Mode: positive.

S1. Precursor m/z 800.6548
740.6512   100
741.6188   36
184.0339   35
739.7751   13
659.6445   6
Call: Best ion formula, uncertain: C46H91NO7P+. This scan alone may not settle the call. Elutes at 1440 s.

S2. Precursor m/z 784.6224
393.3501   100 C22H50O3P+
740.6160   78
390.3019   61 C24H40NO3+
766.6252   48
741.5847   24
395.3401   23
446.3530   13
294.3086   9
364.2462   8
739.6628   8
620.6287   8
421.3914   6
724.5080   6
660.6362   6
474.3980   5
642.6199   4 C43H80NO2+
643.6238   4
Call: Best ion formula, uncertain: C45H87NO7P+. This scan alone may not settle the call. Elutes at 1454 s.

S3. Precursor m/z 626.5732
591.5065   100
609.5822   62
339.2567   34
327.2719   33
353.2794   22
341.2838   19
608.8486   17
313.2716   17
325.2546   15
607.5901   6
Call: Best ion formula, uncertain: C38H76NO5+. This scan alone may not settle the call. Some main peaks are unassigned, so the spectrum may be mixed. Elutes at 1438 s.

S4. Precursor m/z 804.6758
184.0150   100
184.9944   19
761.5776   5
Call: Best ion formula, uncertain: C46H93NO7P+. The selected precursor is its M+2 isotope peak. Elutes at 1441 s.

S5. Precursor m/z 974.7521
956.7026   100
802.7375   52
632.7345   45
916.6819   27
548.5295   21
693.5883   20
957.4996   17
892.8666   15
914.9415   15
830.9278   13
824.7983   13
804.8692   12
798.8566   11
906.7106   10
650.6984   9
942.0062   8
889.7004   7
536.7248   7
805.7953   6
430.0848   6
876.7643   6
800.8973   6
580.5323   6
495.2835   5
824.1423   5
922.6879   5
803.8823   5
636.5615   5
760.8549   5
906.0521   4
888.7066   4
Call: Best ion formula, uncertain: C54H104NO13+. This scan alone may not settle the call. Elutes at 1449 s.

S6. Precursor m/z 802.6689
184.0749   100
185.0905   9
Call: Best ion formula, uncertain: C46H93NO7P+. Elutes at 1444 s.

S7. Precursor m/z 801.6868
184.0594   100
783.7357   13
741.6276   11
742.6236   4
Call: Best ion formula, uncertain: C46H94N2O6P+. This scan alone may not settle the call. Elutes at 1440 s.

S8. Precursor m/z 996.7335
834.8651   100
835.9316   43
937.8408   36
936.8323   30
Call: Best ion formula, uncertain: C54H103NNaO13+. This scan alone may not settle the call. Elutes at 1451 s.

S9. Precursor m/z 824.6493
765.5797   100 C43H83NaO7P+
146.9821   84 C2H5NaO4P+
766.5824   54
619.6035   47 C41H79O3+
641.5953   40
620.6068   25
642.5942   16
824.6529   14 C46H92NNaO7P+ precursor
Call: Best ion formula, uncertain: C46H92NNaO7P+. Class: Glycerophospholipids. Elutes at 1443 s.

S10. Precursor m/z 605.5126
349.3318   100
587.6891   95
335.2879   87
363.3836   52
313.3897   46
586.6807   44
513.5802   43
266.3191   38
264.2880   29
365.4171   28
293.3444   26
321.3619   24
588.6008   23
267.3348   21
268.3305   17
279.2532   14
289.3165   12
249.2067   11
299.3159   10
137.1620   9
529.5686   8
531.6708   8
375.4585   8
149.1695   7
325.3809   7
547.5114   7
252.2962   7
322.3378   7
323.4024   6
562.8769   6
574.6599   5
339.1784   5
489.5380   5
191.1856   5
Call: Best ion formula, uncertain: C36H70NaO5+. This ion alone may not settle the call. Elutes at 1437 s.

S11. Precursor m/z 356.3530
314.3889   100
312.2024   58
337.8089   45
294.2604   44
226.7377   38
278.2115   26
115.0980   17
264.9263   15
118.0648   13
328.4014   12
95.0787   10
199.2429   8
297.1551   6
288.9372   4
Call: Best ion formula, uncertain: C22H46NO2+. Some main peaks are unassigned, so the spectrum may be mixed. Elutes at 1438 s.

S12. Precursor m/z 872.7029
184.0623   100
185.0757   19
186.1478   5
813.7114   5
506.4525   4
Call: Best ion formula, uncertain: C50H97NO8P+. The selected precursor is its M+2 isotope peak. Elutes at 1459 s.

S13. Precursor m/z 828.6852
183.9929   100 C7H5O4P+•
768.5827   13
Call: Best ion formula, uncertain: C48H95NO7P+. This scan alone may not settle the call. Elutes at 1452 s.

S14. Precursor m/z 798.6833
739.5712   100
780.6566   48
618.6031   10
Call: Best ion formula, uncertain: C47H92NO8+. This scan alone may not settle the call. Some main peaks are unassigned, so the spectrum may be mixed. Elutes at 1450 s.

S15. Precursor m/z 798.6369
739.5628   100 C41H81NaO7P+
798.6378   33 C44H90NNaO7P+ precursor
593.5881   32 C39H77O3+
146.9821   20 C2H5NaO4P+
615.5699   10 C39H76NaO3+
Call: Likely the lipid PC O-36:0 (C44H90NO7P, [M+Na]+). Elutes at 1440 s.

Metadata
Organism or sample type: Homo sapiens
Mass spectrometer: LTQ Orbitrap Velos
Run details: material: cells; treatment: viral protein orf9b plasmid; strain: HEK293T; time: 48 h
Project: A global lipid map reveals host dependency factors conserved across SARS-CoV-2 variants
